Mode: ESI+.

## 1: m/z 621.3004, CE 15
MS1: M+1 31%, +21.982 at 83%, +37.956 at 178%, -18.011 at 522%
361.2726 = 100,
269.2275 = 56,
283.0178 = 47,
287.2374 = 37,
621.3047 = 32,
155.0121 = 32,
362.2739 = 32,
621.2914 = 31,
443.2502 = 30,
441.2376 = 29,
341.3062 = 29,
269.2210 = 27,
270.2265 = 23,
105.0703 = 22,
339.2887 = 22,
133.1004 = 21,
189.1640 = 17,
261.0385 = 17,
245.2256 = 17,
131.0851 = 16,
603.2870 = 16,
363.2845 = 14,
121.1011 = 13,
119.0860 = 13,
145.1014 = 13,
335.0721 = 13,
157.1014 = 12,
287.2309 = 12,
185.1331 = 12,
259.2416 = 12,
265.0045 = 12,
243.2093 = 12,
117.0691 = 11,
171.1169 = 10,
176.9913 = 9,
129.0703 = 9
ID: Likely the lipid LPI 20:4 (C29H49O12P, [M+H]+). Eluted at 5.6 min.
Annotated peaks: 105.0703: C8H9+ | 117.0691: C9H9+ | 119.0860: C9H11+ | 121.1011: C9H13+ | 129.0703: C10H9+ | 131.0851: C10H11+ | 133.1004: C10H13+ | 145.1014: C11H13+ | 157.1014: C12H13+ | 171.1169: C13H15+ | 185.1331: C14H17+ | 189.1640: C14H21+ | 245.2256: C18H29+ | 259.2416: C19H31+ | 269.2275: C20H29+ | 287.2374: C20H31O+ | 339.2887: C21H39O3+ | 341.3062: C21H41O3+ | 361.2726: C23H37O3+ | 621.3047: C29H50O12P+ (precursor)

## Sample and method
Acquired on: Waters SYNAPT G2-S
